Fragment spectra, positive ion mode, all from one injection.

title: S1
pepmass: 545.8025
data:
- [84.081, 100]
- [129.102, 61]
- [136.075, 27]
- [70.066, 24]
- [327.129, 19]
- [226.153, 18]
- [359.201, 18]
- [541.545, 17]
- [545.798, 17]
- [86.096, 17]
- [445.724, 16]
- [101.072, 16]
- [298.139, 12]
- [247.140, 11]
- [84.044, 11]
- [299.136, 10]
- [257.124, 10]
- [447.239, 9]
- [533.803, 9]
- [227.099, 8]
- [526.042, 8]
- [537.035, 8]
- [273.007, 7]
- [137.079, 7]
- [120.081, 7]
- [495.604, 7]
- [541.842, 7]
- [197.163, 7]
Small ions: 120.081 C8H10N+, 86.096 C5H12N+, 84.081 C5H10N+, 84.044 C4H6NO+, 70.066 C4H8N+. Often a marker: 86.096 (leucine or isoleucine immonium), 84.081 (lysine or pipecolate immonium), 70.066 (proline immonium); isomers are possible. No formula scored well. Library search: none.

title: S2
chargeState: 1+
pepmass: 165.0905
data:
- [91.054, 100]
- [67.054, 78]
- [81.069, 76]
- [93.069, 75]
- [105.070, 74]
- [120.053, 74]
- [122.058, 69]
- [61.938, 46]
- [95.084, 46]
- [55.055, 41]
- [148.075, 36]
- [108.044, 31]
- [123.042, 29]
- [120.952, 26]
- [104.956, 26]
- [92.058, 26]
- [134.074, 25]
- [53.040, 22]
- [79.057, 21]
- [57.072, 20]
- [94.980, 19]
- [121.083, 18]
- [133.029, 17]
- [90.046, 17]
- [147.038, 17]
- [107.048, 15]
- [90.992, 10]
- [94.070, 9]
The ion is C10H13O2+.

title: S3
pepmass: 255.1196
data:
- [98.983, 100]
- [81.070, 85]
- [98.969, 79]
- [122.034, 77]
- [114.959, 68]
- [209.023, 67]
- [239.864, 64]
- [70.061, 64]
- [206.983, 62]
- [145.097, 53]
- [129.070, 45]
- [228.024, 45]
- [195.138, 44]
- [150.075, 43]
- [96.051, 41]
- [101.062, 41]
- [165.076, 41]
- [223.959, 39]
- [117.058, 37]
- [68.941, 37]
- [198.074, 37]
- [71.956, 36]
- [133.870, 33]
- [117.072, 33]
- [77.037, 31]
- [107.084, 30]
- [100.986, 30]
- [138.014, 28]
Small ions: 145.097 C6H13N2O2+, 129.070 C10H9+, 122.034 C5H4N3O+, 81.070 C6H9+. No formula scored well. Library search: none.

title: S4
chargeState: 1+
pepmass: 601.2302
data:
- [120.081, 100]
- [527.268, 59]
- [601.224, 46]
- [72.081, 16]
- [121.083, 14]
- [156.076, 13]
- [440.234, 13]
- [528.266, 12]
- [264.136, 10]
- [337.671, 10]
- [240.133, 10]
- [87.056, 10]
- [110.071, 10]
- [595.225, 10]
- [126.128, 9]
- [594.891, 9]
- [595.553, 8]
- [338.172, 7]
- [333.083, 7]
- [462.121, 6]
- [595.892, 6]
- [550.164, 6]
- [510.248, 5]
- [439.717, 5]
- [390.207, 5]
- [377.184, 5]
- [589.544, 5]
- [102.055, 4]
Small ions: 126.128 C8H16N+, 120.081 C8H10N+, 110.071 C5H8N3+, 87.056 C3H7N2O+, 72.081 C4H10N+. Often a marker: 120.081 (phenylalanine immonium); isomers are possible. No formula scored well. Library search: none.

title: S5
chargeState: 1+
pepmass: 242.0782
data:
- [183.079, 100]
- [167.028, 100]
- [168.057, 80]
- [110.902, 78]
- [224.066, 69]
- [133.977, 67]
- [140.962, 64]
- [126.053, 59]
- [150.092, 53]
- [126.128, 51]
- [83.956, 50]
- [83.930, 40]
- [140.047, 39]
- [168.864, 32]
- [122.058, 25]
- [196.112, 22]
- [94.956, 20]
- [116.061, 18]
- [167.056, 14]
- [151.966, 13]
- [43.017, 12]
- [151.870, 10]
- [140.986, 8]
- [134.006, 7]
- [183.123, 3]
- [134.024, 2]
Small ions: 150.092 C9H12NO+. No formula scored well. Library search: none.

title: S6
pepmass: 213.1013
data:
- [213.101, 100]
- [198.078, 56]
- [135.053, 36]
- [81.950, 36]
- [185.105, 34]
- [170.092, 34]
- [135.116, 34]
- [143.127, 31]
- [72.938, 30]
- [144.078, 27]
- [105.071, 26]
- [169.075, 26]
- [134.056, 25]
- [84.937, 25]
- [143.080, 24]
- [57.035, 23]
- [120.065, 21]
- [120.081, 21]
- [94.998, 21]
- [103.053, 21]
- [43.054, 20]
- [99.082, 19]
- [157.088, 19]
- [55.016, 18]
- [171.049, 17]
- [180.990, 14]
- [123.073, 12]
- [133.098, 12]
Ion C13H13N2O+, likely [M+H]+ of C13H12N2O; structure open. Some main peaks are unassigned, so the spectrum may be mixed.

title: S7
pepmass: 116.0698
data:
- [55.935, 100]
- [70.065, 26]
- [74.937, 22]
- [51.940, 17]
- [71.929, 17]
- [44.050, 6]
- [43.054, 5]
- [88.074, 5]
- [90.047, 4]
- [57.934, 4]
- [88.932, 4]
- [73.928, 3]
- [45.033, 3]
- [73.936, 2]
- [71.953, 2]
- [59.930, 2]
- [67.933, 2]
The ion is C5H10NO2+. Some main peaks are unassigned, so the spectrum may be mixed.

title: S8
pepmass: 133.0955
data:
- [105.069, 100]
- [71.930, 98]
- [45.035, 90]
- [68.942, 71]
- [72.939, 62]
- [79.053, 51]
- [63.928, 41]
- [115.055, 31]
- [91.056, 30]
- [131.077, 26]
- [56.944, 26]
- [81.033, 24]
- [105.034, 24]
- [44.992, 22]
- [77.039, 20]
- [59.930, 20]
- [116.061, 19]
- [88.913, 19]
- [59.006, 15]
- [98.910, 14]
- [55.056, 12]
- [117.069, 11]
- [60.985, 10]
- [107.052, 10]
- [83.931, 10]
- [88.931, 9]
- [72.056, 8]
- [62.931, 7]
No formula scored well. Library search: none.

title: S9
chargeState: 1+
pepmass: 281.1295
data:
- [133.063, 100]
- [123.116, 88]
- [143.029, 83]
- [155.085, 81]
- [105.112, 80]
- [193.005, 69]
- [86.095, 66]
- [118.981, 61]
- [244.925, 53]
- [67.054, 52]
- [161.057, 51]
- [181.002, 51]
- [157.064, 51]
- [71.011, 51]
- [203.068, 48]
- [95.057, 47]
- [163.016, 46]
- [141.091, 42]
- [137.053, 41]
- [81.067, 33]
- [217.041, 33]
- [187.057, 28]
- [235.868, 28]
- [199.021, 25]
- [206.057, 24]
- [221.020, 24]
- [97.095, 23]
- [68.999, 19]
Small ions: 155.085 C12H11+, 141.091 C8H13O2+, 123.116 C9H15+, 67.054 C5H7+. No formula scored well. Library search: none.

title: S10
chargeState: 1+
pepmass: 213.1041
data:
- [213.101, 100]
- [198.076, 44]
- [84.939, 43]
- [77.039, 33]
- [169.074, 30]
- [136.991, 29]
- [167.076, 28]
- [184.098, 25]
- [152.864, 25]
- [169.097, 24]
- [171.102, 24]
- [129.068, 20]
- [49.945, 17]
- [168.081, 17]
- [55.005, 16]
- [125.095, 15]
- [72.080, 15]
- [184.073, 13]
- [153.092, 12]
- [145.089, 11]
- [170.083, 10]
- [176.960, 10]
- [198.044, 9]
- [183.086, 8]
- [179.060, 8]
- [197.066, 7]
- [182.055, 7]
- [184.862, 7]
Small ions: 77.039 C6H5+, 72.080 C4H10N+. No formula scored well. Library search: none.

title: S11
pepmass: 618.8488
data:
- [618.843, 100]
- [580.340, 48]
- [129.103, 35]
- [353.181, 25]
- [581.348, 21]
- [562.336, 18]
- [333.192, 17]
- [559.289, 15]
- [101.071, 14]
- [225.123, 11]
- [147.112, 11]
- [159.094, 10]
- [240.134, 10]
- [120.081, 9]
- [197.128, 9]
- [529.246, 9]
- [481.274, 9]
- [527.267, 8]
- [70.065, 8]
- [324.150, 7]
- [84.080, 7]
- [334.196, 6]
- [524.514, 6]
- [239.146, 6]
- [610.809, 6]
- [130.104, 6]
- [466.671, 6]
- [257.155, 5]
Small ions: 147.112 C6H15N2O2+, 129.103 C6H13N2O+, 120.081 C8H10N+, 101.071 C4H9N2O+, 84.080 C5H10N+, 70.065 C4H8N+. Often a marker: 120.081 (phenylalanine immonium), 70.065 (proline immonium); isomers are possible. No formula scored well. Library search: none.

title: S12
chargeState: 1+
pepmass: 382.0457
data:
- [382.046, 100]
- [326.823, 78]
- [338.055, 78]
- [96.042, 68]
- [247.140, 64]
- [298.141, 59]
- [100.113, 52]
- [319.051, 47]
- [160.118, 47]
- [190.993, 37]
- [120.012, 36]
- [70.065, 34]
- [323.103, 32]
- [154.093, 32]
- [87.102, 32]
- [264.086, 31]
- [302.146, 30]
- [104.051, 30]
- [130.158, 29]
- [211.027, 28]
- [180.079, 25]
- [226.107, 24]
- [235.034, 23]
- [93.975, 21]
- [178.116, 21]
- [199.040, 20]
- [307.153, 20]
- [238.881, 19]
Small ions: 130.158 C8H20N+, 100.113 C6H14N+, 70.065 C4H8N+. Often a marker: 70.065 (proline immonium); isomers are possible. No formula scored well. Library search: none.

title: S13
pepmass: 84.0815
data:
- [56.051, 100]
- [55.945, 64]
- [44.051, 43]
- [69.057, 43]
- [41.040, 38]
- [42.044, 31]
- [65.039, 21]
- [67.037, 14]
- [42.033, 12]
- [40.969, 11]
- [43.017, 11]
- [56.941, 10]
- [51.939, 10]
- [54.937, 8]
Mass differences fit C2H4 to 56.051. Small ions: 42.033 C2H4N+. No formula scored well. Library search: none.

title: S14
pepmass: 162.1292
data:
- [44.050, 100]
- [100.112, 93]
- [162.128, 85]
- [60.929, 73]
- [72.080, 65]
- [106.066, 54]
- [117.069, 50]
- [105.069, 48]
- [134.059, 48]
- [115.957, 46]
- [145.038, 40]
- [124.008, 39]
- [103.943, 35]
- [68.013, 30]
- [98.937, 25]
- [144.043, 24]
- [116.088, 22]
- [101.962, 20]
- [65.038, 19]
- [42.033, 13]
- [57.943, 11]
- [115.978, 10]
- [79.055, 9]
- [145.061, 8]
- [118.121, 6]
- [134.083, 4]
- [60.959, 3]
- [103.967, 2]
Mass differences fit C2H6O to 116.088, C4H8 to 106.066. Small ions: 106.066 C7H8N+, 100.112 C6H14N+, 79.055 C6H7+, 72.080 C4H10N+, 65.038 C5H5+, 44.050 C2H6N+. No formula scored well. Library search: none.

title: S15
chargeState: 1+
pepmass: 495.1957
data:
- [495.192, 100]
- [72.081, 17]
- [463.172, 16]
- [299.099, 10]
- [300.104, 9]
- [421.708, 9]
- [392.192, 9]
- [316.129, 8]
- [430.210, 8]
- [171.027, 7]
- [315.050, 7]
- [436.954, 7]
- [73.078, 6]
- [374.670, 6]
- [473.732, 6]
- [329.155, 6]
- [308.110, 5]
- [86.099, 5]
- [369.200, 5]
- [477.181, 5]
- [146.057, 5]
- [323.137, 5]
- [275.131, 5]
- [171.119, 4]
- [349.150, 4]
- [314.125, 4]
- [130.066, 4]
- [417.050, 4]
Small ions: 72.081 C4H10N+. Formula candidates: C23H31N2O10+ 0.27. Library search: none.

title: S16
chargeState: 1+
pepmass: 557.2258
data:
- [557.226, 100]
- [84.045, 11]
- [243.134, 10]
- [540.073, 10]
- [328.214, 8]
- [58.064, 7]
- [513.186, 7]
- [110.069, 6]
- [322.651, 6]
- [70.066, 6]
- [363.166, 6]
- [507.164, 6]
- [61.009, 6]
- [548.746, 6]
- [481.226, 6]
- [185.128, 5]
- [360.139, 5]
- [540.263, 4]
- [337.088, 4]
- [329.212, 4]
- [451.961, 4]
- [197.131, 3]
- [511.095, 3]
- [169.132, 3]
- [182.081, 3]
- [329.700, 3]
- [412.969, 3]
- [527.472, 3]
Small ions: 70.066 C4H8N+, 58.064 C3H8N+. Often a marker: 70.066 (proline immonium); isomers are possible. No formula scored well. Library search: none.

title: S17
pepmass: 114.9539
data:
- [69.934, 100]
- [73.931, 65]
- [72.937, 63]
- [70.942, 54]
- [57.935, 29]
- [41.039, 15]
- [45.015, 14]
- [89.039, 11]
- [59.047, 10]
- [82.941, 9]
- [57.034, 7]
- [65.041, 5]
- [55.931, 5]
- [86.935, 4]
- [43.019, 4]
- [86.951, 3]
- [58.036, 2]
Likely inorganic or metal-containing ion. Confidence 0.80.

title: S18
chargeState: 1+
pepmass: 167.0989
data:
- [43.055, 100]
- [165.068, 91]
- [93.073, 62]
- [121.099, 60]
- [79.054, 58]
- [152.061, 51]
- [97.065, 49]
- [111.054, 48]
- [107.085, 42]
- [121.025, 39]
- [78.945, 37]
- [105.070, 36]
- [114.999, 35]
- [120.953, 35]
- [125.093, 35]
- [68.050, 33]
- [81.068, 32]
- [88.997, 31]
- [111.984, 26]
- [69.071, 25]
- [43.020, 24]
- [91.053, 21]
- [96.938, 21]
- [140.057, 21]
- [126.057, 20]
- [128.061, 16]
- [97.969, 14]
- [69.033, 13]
No formula scored well. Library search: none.

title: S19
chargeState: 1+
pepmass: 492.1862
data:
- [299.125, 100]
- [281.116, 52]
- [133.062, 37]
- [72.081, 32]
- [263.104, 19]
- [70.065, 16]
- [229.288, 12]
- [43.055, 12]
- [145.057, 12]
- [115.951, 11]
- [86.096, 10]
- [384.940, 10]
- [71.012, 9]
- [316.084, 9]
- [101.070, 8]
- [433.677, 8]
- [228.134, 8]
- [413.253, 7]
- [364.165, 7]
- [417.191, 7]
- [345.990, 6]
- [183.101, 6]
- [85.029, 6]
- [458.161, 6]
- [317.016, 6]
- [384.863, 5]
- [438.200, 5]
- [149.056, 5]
Tentative composition C24H30NO10+. Some main peaks are unassigned, so the spectrum may be mixed.

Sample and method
Organism: Homo sapiens
Instrument: 6545 Q-TOF LC/MS
Title: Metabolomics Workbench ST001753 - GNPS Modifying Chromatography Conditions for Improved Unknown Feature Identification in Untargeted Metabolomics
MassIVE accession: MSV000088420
